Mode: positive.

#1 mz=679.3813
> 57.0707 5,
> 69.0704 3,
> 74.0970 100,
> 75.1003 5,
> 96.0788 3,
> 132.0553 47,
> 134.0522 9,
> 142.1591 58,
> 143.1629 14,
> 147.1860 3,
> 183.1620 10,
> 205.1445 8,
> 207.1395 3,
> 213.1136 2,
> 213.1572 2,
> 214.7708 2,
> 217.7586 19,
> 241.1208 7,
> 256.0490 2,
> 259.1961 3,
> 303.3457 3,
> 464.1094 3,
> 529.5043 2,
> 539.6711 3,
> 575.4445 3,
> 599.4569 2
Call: Low-mass fragments fit 142.1591 C9H20N+, 74.0970 C4H12N+. No confident formula. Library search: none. Observed at 11.1 min.

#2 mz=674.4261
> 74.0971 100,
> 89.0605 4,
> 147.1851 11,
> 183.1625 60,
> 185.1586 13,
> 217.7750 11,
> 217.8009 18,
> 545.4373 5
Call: Low-mass fragments fit 74.0971 C4H12N+. Formula candidates: C38H60NO9+ 0.41. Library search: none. Observed at 11.2 min.

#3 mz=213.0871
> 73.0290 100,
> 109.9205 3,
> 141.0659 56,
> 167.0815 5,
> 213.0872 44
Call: Likely formula C9H12N2O4 ([M+H]+, ion C9H13N2O4+). Observed at 11.3 min.
Peak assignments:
- 73.0290 = C3H5O2+ (C6H8N2O2 lost)
- 141.0659 = C6H9N2O2+ (C3H4O2 lost)
- 167.0815 = C8H11N2O2+ (CH2O2 lost)
- 213.0872 = C9H13N2O4+ precursor
Chance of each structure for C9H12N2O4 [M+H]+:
- 15% 3-[3-(2-carboxyethyl)imidazol-3-ium-1-yl]propanoic acid, O=C([O-])CC[n+]1ccn(CCC(=O)O)c1
- 85% not listed

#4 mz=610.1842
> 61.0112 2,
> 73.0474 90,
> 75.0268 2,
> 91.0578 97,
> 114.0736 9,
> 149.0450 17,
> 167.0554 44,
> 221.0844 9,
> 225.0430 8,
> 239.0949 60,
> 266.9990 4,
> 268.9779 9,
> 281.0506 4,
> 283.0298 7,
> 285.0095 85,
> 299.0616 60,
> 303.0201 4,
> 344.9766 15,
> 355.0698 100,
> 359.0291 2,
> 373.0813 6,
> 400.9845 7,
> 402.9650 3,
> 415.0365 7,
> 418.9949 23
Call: Reads as siloxane background ion. Observed at 11.6 min.

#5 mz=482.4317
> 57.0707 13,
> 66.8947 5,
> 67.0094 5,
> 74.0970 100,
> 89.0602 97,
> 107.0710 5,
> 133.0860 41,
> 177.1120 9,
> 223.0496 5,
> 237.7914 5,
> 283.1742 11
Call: Low-mass fragments fit 133.0860 C6H13O3+, 89.0602 C4H9O2+, 74.0970 C4H12N+. Often a marker: 133.0860 (polyethylene glycol unit), 89.0602 (polyethylene glycol unit); isomers are possible. No confident formula. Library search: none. Observed at 11.2 min.

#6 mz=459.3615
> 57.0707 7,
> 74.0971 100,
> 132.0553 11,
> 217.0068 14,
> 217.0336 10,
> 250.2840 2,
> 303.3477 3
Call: Low-mass fragments fit 74.0971 C4H12N+. Formula candidates: C25H51N2O3S+ 0.21. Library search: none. Observed at 11.2 min.

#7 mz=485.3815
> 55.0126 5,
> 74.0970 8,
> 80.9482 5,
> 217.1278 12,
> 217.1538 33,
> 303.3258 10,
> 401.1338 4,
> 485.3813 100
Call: Ion formula C26H54NaO6+; adduct and structure open. Another ion of the same compound would help confirm this. Observed at 11.4 min.

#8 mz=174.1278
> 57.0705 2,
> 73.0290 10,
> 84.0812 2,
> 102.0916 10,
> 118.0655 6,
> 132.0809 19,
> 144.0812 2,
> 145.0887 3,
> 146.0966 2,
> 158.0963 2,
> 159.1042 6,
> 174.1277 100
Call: [M+H]+ of C12H15N, probably 2,2,4-Trimethyl-1,2-dihydroquinoline, CC1=CC(C)(C)Nc2ccccc21. Observed at 11.4 min.
Peak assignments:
- 57.0705 = C4H9+ (C8H7N lost)
- 84.0812 = C5H10N+ (C7H6 lost)
- 118.0655 = C8H8N+ (C4H8 lost)
- 132.0809 = C9H10N+ (C3H6 lost)
- 144.0812 = C10H10N+ (C2H6 lost)
- 145.0887 = C10H11N+•
- 146.0966 = C10H12N+ (C2H4 lost)
- 158.0963 = C11H12N+ (CH4 lost)
- 159.1042 = C11H13N+•
- 174.1277 = C12H16N+ precursor
Chance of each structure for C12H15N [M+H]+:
- 76% 2,2,4-Trimethyl-1,2-dihydroquinoline, CC1=CC(C)(C)Nc2ccccc21
- 24% not listed

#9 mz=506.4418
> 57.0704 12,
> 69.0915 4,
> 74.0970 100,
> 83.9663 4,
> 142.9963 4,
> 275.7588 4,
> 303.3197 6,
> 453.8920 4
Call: Ion formula C28H60NO6+; adduct and structure open. Class: Organooxygen compounds. This scan alone may not settle the call. Observed at 11.2 min.
Peak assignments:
- 57.0704 = C4H9+

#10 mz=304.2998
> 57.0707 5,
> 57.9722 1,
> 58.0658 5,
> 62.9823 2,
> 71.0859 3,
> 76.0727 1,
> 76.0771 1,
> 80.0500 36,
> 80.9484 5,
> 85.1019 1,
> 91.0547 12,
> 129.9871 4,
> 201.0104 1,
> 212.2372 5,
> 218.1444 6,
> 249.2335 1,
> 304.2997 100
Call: [M]+ of C21H38N; probably Benzododecinium, CCCCCCCCCCCC[N+](C)(C)Cc1ccccc1 or a near isomer. Observed at 11.6 min.
Peak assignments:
- 57.0707 = C4H9+
- 58.0658 = C3H8N+
- 71.0859 = C5H11+
- 80.0500 = C5H6N+
- 91.0547 = C7H7+
- 212.2372 = C14H30N+ (C7H8 lost)
- 304.2997 = C21H38N+ precursor
Chance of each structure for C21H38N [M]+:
- 70% Benzododecinium, CCCCCCCCCCCC[N+](C)(C)Cc1ccccc1
- 6% Cetylpyridinium, CCCCCCCCCCCCCCCC[n+]1ccccc1
- 24% not listed

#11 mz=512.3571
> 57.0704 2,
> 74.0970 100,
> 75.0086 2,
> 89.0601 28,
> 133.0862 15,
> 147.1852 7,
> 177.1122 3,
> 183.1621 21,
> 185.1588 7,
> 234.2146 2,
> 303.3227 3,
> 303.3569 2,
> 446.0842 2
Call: Low-mass fragments fit 133.0862 C6H13O3+, 89.0601 C4H9O2+, 74.0970 C4H12N+. Often a marker: 89.0601 (polyethylene glycol unit); isomers are possible. Formula candidates: C28H50NO7+ 0.19. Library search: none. Observed at 11.1 min.

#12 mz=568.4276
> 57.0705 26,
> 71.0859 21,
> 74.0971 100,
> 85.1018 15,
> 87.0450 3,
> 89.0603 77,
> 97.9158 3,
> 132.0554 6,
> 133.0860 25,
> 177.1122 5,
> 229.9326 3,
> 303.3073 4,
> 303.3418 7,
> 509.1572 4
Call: Low-mass fragments fit 133.0860 C6H13O3+, 89.0603 C4H9O2+, 85.1018 C6H13+, 74.0971 C4H12N+, 71.0859 C5H11+. Often a marker: 133.0860 (polyethylene glycol unit), 89.0603 (polyethylene glycol unit); isomers are possible. No confident formula. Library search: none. Observed at 11.4 min.

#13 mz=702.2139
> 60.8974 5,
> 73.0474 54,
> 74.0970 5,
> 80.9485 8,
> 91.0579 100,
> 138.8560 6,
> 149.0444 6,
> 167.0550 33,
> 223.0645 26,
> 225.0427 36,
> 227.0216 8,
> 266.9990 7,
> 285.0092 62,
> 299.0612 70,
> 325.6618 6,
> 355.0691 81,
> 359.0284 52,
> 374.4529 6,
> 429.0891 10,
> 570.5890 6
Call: Reads as siloxane background ion. Observed at 11.5 min.

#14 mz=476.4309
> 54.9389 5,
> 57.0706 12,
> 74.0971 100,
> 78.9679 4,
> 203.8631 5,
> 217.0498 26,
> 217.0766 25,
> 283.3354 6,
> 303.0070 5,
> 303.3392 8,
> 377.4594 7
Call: Tentative composition C27H58NO5+. This scan alone may not settle the call. Observed at 11.5 min.
Peak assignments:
- 57.0706 = C4H9+

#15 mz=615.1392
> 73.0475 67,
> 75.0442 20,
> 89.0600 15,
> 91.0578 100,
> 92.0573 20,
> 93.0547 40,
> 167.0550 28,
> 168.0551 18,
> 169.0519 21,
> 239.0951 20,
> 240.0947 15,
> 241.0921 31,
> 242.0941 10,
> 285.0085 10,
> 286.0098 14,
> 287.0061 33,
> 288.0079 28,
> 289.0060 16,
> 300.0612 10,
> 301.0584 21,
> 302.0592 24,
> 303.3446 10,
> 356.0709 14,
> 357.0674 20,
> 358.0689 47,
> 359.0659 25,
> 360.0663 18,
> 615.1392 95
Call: Low-mass fragments fit 93.0547 C3H9O3+, 89.0600 C4H9O2+, 75.0442 C3H7O2+. Often a marker: 89.0600 (polyethylene glycol unit); isomers are possible. No confident formula. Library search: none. Observed at 11.5 min.

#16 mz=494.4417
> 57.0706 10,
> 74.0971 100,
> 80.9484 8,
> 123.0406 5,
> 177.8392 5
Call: Tentative composition C27H60NO6+. Another ion of the same compound would help confirm this. Observed at 11.6 min.
Peak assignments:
- 57.0706 = C4H9+
- 74.0971 = C4H12N+

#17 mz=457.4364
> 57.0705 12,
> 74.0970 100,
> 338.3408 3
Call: Formula candidates: C27H57N2O3+ 0.55. The first would be C27H56N2O3 as [M+H]+. Under C27H57N2O3+: fragment formulas: 74.0970 C4H12N+, 57.0705 C4H9+. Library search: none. Observed at 11.1 min.

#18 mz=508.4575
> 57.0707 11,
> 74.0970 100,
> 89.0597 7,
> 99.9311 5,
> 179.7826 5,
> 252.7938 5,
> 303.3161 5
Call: Low-mass fragments fit 89.0597 C4H9O2+, 74.0970 C4H12N+. No confident formula. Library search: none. Observed at 11.3 min.

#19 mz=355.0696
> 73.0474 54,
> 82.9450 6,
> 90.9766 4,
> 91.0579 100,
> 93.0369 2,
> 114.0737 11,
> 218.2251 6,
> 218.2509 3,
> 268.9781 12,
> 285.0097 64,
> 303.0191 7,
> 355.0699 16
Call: Reads as siloxane background ion. Observed at 11.5 min.

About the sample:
Source given for the study: environmental samples
Instrument: Q Exactive
Study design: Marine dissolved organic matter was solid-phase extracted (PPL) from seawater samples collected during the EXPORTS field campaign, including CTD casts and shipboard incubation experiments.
Sample metadata: setting: shipboard incubation experiment; method: LC-MS/MS positive mode, Q Exactive; material: seawater dissolved organic matter (PPL extract)
Study: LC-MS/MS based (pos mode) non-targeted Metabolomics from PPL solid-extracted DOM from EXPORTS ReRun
